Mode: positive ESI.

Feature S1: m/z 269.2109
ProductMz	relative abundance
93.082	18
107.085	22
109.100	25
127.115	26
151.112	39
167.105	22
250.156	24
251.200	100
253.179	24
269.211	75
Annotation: Fragment formulas: 251.200 C16H27O2+, 151.112 C10H15O+, 109.100 C8H13+. Ion formula probably C16H29O3+. Much of the strong signal is not assigned to this ion. Retention time: 4.7 min.

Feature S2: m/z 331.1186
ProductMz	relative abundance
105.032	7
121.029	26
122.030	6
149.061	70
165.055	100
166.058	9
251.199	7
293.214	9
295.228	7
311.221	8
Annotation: Ion formula probably C18H19O6+. A better scan would help confirm this. Retention time: 4.7 min.

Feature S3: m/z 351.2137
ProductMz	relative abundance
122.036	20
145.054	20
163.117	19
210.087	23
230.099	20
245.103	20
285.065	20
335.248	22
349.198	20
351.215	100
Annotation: Ion formula probably C18H32NaO5+. This ion alone may not settle the call. Much of the strong signal is not assigned to this ion. Retention time: 4.8 min.

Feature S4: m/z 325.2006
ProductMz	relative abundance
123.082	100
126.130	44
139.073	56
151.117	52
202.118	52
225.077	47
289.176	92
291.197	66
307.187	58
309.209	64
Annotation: Main product ions: 225.077 C11H13O5+, 123.082 C8H11O+. Ion formula probably C18H29O5+. Much of the strong signal is not assigned to this ion. Retention time: 4.8 min.

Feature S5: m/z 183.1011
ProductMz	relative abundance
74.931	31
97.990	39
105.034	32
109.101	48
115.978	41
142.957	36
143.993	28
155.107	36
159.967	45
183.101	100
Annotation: Main product ions: 155.107 C9H15O2+, 109.101 C8H13+, 105.034 C7H5O+. Ion formula probably C10H15O3+. Much of the strong signal is not assigned to this ion. Retention time: 4.8 min.

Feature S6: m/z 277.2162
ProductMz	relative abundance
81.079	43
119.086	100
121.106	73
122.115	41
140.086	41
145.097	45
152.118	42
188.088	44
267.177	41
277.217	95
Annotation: Ion formula probably C18H29O2+. Much of the strong signal is not assigned to this ion. Retention time: 4.8 min.

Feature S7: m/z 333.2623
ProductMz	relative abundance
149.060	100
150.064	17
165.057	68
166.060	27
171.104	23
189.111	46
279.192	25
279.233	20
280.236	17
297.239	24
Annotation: Ion formula probably C18H37O5+. The call may need more than this one scan. Much of the strong signal is not assigned to this ion. Retention time: 4.8 min.

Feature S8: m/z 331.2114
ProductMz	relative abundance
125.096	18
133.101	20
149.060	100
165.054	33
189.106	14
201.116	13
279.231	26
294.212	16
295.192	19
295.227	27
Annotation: Ion formula probably C17H31O6+. A better scan would help confirm this. Much of the strong signal is not assigned to this ion. Retention time: 4.9 min.

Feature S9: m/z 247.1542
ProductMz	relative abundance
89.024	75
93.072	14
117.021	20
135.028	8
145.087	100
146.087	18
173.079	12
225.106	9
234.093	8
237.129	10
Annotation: Fragment formulas: 173.079 C8H13O4+, 145.087 C7H13O3+, 135.028 C4H7O5+, 89.024 C3H5O3+. Likely formula C12H22O5 ([M+H]+, ion C12H23O5+). Retention time: 4.9 min.
Candidates for C12H22O5 [M+H]+, with the chance of each: butyl 2-(2-butoxy-2-oxoethoxy)acetate, CCCCOC(=O)COCC(=O)OCCCC 20% | dibutyl (s)-malate, CCCCOC(=O)CC(O)C(=O)OCCCC 11% | dibutan-2-yl 2-hydroxybutanedioate, CCC(C)OC(=O)CC(O)C(=O)OC(C)CC 3% | other 66%

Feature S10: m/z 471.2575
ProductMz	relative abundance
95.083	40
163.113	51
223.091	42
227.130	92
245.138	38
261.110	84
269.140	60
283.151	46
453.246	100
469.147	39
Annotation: Precursor loses H2O to 453.246. Retention time: 4.9 min.

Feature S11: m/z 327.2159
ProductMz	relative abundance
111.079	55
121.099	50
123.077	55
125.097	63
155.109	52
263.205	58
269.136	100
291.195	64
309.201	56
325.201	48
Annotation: Assigned ions: 291.195 C18H27O3+, 269.136 C14H21O5+, 125.097 C8H13O+, 111.079 C7H11O+. Ion formula probably C18H31O5+. Much of the strong signal is not assigned to this ion. Retention time: 4.9 min.

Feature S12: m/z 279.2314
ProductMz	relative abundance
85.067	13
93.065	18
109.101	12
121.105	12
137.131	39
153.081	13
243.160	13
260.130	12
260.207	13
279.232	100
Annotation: Main product ions: 137.131 C10H17+, 109.101 C8H13+. Ion formula probably C18H31O2+. Retention time: 4.9 min.

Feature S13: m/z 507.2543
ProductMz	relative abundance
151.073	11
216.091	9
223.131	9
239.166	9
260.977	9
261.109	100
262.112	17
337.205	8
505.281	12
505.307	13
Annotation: Not annotated. Retention time: 4.9 min.

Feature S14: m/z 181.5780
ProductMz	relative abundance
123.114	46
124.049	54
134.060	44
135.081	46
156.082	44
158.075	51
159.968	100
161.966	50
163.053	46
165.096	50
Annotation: Unassigned. Retention time: 5.0 min.

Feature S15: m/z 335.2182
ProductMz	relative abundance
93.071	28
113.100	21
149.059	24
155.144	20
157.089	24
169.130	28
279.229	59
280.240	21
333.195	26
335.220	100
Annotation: Ion formula probably C18H32NaO4+. This ion alone may not settle the call. Retention time: 5.0 min.

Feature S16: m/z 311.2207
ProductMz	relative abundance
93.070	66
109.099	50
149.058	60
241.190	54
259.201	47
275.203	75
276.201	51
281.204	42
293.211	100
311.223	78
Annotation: Main product ions: 293.211 C18H29O3+, 275.203 C18H27O2+. Ion formula probably C18H31O4+. Much of the strong signal is not assigned to this ion. Retention time: 5.0 min.

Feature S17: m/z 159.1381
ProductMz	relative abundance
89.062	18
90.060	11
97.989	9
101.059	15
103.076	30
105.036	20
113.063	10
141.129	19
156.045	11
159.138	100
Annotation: Fragment formulas: 103.076 C5H11O2+, 101.059 C5H9O2+. Likely formula C9H18O2 ([M+H]+, ion C9H19O2+). Retention time: 5.2 min.

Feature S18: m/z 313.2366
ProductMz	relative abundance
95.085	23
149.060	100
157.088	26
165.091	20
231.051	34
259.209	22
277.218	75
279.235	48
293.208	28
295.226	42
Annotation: Fragment formulas: 295.226 C18H31O3+, 277.218 C18H29O2+, 165.091 C10H13O2+, 149.060 C9H9O2+, 95.085 C7H11+. Ion formula probably C18H33O4+. Much of the strong signal is not assigned to this ion. Retention time: 5.2 min.

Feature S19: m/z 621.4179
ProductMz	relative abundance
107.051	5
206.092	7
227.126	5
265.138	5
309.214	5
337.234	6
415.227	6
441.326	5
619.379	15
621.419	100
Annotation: Ion formula probably C30H62NaO11+. This ion alone may not settle the call. Retention time: 5.2 min.

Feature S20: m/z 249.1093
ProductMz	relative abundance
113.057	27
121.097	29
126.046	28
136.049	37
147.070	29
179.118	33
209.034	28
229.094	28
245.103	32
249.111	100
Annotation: Ion formula probably C12H18NaO4+. A better scan would help confirm this. Retention time: 5.3 min.

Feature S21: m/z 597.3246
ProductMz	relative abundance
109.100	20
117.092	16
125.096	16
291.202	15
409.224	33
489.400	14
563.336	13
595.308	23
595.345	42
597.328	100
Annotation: Ion formula probably C29H50NaO11+. This ion alone may not settle the call. Retention time: 5.3 min.

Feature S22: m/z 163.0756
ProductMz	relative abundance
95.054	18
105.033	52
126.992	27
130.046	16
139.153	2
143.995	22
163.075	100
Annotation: Ion formula probably C10H11O2+. Retention time: 5.3 min.

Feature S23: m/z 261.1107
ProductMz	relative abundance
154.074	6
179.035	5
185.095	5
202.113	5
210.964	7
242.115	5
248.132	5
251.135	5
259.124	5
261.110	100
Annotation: Ion formula probably C13H18NaO4+. This ion alone may not settle the call. Retention time: 5.3 min.

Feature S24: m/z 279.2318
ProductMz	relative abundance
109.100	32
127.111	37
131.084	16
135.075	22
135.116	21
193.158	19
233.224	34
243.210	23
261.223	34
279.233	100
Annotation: Fragments: 261.223 C18H29O+, 243.210 C18H27+, 193.158 C13H21O+, 135.116 C10H15+, 127.111 C8H15O+, 109.100 C8H13+. Ion formula C18H31O2+; adduct and structure open. Retention time: 5.4 min.

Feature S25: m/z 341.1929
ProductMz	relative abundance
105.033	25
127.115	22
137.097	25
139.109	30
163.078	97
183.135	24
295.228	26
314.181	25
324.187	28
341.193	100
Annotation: Precursor loses HCN to 314.181. Retention time: 5.4 min.

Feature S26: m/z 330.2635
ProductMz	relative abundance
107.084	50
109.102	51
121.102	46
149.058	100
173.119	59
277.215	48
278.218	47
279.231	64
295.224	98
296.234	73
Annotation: Assigned ions: 277.215 C18H29O2+, 121.102 C9H13+, 109.102 C8H13+. Ion formula probably C18H36NO4+. Retention time: 5.4 min.

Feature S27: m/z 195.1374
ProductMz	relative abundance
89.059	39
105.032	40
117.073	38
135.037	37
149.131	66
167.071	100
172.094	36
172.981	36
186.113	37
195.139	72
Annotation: Ion formula C12H19O2+; adduct and structure open. A better scan would help confirm this. Much of the strong signal is not assigned to this ion. Retention time: 5.5 min.

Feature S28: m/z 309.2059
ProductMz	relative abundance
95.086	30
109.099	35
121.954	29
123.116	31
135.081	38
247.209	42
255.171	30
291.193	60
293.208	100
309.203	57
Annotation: Fragment formulas: 291.193 C18H27O3+, 135.081 C9H11O+. Ion formula probably C18H29O4+. Much of the strong signal is not assigned to this ion. Retention time: 5.5 min.

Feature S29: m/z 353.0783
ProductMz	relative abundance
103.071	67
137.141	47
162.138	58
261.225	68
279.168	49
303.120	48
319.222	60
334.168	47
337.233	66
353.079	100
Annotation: Ion formula probably C18H18KO5+. This ion alone may not settle the call. Much of the strong signal is not assigned to this ion. Retention time: 5.6 min.

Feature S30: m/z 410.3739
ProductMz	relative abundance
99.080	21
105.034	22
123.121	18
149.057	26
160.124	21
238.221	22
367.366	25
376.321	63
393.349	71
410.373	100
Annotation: Precursor loses NH3 to 393.349, HNCO to 367.366. Retention time: 5.6 min.

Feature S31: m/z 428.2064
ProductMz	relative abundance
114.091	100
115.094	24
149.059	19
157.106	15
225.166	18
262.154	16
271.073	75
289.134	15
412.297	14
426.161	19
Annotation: Unknown. Retention time: 5.7 min.

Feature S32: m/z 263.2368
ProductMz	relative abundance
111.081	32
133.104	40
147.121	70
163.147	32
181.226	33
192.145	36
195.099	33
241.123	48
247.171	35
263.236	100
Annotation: Ion formula probably C18H31O+. A better scan would help confirm this. Much of the strong signal is not assigned to this ion. Retention time: 5.7 min.

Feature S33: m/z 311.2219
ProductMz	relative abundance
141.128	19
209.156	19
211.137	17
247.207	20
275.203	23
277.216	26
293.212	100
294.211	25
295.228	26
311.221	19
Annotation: Fragments: 293.212 C18H29O3+, 275.203 C18H27O2+, 247.207 C17H27O+, 141.128 C9H17O+. Ion formula C18H31O4+; adduct and structure open. Retention time: 5.8 min.

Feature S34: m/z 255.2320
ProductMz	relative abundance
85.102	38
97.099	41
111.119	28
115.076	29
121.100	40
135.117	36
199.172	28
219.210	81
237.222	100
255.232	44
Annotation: Assigned ions: 237.222 C16H29O+, 219.210 C16H27+. Ion formula C16H31O2+; adduct and structure open. Retention time: 5.8 min.

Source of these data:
Sample origin: Homo sapiens
MS platform: maXis (Bruker Daltonics maXis series)
Preparation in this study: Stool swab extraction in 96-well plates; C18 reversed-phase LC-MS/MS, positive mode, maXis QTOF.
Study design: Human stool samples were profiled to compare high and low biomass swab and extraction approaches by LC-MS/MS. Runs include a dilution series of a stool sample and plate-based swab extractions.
Material: human stool
Study: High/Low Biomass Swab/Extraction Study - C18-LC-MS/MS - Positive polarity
